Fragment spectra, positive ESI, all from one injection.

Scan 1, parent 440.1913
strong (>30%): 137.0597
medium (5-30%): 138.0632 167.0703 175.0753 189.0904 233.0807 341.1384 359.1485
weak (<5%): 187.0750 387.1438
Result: Ion formula probably C21H30NO9+. It comes off at 2.4 min.
Annotated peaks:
137.0597 C8H9O2+
167.0703 C9H11O3+
175.0753 C11H11O2+
187.0750 C12H11O2+
189.0904 C12H13O2+
233.0807 C13H13O4+
341.1384 C20H21O5+ (CH9NO4 lost)
359.1485 C20H23O6+ (CH7NO3 lost)
387.1438 C21H23O7+ (2 H2O + NH3 lost)

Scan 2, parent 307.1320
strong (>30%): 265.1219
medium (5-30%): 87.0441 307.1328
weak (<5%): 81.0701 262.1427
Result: Ion formula probably C20H19O3+. It comes off at 2.5 min.
Annotated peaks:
87.0441 C4H7O2+
265.1219 C18H17O2+ (C2H2O lost)
307.1328 C20H19O3+ precursor

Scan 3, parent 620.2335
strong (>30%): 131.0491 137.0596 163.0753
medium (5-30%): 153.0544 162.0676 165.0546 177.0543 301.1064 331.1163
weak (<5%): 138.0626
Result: Ion formula probably C30H38NO13+. It comes off at 2.7 min.
Annotated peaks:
131.0491 C9H7O+
137.0596 C8H9O2+
153.0544 C8H9O3+
163.0753 C10H11O2+
165.0546 C9H9O3+
177.0543 C10H9O3+
301.1064 C17H17O5+
331.1163 C18H19O6+

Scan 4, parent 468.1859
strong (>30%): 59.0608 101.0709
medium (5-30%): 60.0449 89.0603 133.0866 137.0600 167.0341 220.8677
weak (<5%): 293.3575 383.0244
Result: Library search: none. No formula scored well. Fragments with one fitting formula: 133.0866 C6H13O3+, 101.0709 C4H9N2O+, 89.0603 C4H9O2+, 60.0449 C2H6NO+, 59.0608 C2H7N2+. It comes off at 2.7 min.

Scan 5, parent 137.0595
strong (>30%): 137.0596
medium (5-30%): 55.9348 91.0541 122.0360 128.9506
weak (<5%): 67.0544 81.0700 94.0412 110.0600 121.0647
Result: Ion C8H9O2+, likely [M+H]+ of C8H8O2; structure open. It comes off at 2.7 min.
Annotated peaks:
67.0544 C5H7+ (C3H2O2 lost)
81.0700 C6H9+ (C2O2 lost)
91.0541 C7H7+ (CH2O2 lost)
94.0412 C6H6O+•
122.0360 C7H6O2+•
137.0596 C8H9O2+ precursor
Ranked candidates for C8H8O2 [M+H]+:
Phenylacetic acid, O=C(O)Cc1ccccc1 (7%)
2-Methoxytropone, COc1cccccc1=O (4%)
2'-Hydroxyacetophenone, CC(=O)c1ccccc1O (4%)
2-Methoxybenzaldehyde, COc1ccccc1C=O (3%)
not listed (82%)

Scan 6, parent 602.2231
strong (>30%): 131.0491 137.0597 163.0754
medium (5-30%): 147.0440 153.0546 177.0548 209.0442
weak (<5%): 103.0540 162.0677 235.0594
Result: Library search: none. Formula candidates: C30H36NO12+ (89% of fragment height). It comes off at 2.8 min.

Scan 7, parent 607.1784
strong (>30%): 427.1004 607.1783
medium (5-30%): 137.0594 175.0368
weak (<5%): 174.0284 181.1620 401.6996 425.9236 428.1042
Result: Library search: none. Formula candidates: C30H32NaO12+ (78% of fragment height). It comes off at 2.8 min.

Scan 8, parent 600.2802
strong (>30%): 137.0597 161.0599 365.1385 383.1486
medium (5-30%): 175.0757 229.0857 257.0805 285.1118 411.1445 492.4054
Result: Ion formula probably C32H42NO10+. It comes off at 2.8 min.
Annotated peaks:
137.0597 C8H9O2+
161.0599 C10H9O2+
175.0757 C11H11O2+
229.0857 C14H13O3+
257.0805 C15H13O4+
285.1118 C17H17O4+
365.1385 C22H21O5+
383.1486 C22H23O6+
411.1445 C23H23O7+ (C9H19NO3 lost)

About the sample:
Source given for the study: environmental samples
Instrument: Q Exactive
Study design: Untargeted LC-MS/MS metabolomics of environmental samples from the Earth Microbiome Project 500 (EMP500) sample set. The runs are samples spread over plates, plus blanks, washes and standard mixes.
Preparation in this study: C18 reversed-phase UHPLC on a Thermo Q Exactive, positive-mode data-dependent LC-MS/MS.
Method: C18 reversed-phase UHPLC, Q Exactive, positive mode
Data set: EMP 500 Metabolomics
